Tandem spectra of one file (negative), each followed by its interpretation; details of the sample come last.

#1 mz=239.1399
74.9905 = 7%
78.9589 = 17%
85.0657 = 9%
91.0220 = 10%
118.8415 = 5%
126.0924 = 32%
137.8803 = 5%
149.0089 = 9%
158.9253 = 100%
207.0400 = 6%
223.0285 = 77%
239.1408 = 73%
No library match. No formula scored well. By mass alone: 126.0924 C7H12NO-, 85.0657 C5H9O-. The spectrum may be mixed. RT = 1109 s Collision energy 40.

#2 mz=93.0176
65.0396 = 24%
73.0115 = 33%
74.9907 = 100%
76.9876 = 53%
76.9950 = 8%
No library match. No formula scored well. Precursor loses HF to 73.0115. The spectrum may be mixed. RT = 1111 s Collision energy 40.

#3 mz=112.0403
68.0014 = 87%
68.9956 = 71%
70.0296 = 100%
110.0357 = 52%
C5H6NO2-; most likely C5H7NO2 as [M-H]-. No structure assigned. The spectrum may be mixed. RT = 1111 s Collision energy 40.

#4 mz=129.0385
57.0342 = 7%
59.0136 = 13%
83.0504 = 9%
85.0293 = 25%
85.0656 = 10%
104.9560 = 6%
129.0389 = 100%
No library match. No formula scored well. By mass alone: 83.0504 C5H7O-, 57.0342 C3H5O-. The spectrum may be mixed. RT = 1113 s Collision energy 40.

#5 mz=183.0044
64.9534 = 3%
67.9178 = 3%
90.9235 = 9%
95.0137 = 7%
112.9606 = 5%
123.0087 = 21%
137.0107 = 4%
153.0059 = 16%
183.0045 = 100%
C6H3N2O5-; most likely C6H4N2O5 as [M-H]-. No structure assigned. RT = 1117 s Collision energy 40.

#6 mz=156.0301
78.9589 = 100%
Tentative composition C6H6NO4-. This ion alone may not settle the call. Much of the strong signal is not assigned to this ion. RT = 1117 s Collision energy 40.

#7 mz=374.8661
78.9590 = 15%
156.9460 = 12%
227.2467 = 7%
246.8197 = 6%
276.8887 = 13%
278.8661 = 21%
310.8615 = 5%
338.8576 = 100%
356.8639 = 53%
Reads as inorganic or metal-containing ion. (p = 0.80) The spectrum may be mixed. RT = 1121 s Collision energy 40.

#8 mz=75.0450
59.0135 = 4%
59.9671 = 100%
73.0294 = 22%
C3H7O2-; most likely C3H8O2 as [M-H]-. No structure assigned. The spectrum may be mixed. RT = 1122 s Collision energy 40.

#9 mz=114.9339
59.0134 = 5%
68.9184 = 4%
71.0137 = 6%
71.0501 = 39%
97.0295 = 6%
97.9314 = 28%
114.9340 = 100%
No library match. No formula scored well. The spectrum may be mixed. RT = 1126 s Collision energy 40.

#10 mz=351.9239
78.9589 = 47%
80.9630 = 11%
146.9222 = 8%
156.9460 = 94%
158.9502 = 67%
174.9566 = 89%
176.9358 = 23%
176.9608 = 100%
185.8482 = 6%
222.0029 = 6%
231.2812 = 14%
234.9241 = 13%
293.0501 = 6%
Reads as inorganic or metal-containing ion. (p = 0.80). RT = 1126 s Collision energy 40.

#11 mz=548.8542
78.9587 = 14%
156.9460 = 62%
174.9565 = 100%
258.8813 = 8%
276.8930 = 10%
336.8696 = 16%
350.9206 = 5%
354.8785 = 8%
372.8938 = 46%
Reads as inorganic or metal-containing ion. (p = 0.80) The spectrum may be mixed. RT = 1126 s Collision energy 40.

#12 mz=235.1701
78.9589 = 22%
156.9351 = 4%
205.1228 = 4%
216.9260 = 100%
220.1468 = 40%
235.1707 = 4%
C15H23O2-; most likely C15H24O2 as [M-H]-. No structure assigned. Much of the strong signal is not assigned to this ion. The spectrum may be mixed. RT = 1127 s Collision energy 40.

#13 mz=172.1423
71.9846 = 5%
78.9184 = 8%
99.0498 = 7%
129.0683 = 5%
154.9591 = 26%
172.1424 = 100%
Composition C10H19O2-; not identified further. The selected precursor is its M+1 isotope peak. RT = 1128 s Collision energy 40.

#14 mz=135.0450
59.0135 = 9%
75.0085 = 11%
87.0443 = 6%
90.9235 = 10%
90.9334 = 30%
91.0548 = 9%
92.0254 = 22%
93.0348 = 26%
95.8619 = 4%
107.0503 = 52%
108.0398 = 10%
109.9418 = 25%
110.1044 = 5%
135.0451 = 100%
C8H7O2-; most likely C8H8O2 as [M-H]-. No structure assigned. The spectrum may be mixed. RT = 1130 s Collision energy 40.

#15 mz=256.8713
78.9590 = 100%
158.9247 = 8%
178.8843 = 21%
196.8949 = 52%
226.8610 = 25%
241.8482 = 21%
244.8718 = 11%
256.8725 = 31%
Reads as inorganic or metal-containing ion. (p = 0.80). RT = 1133 s Collision energy 40.

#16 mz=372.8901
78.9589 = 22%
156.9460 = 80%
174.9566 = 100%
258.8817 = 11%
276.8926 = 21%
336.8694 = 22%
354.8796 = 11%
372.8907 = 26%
Reads as inorganic or metal-containing ion. (p = 0.80) The spectrum may be mixed. RT = 1134 s Collision energy 40.

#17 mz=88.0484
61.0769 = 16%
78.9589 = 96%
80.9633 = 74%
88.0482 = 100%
Tentative composition C4H7O2-. The selected precursor is its M+1 isotope peak. The spectrum may be mixed. RT = 1138 s Collision energy 40.

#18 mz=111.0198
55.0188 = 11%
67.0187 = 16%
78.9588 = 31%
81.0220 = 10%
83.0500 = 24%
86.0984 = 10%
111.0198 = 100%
C4H3N2O2-; most likely C4H4N2O2 as [M-H]-. No structure assigned. RT = 1139 s Collision energy 40.

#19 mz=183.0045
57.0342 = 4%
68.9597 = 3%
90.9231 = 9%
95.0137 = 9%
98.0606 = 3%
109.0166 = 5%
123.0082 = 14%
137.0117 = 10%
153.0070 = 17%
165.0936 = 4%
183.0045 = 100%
C6H3N2O5-; most likely C6H4N2O5 as [M-H]-. No structure assigned. The spectrum may be mixed. RT = 1140 s Collision energy 40.

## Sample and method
Mass spectrometer: Thermo Q Exactive HF-X Orbitrap
Sample metadata: method: data-dependent MS/MS, negative mode; run type: pooled QC; chromatography: HILIC; SeQuant ZIC- pHILIC (150 x 2.1mm,5um); material: Brain
Dataset: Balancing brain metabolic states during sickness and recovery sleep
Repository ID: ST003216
